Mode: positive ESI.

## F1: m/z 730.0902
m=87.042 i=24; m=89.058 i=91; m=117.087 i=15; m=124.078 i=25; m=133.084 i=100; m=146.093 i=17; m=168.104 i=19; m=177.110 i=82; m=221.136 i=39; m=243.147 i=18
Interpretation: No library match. Formula: undetermined. It comes off at 4.4 min.

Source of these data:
Species: Homo sapiens
Acquired on: impact
Material: feces
Time: day 18
Clinical group: healthy
Extract: ethanol-water (9:1)
Method: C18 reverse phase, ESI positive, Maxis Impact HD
Data set: Malawi Legume Study
Tags: Stool, metabolomics
Accession: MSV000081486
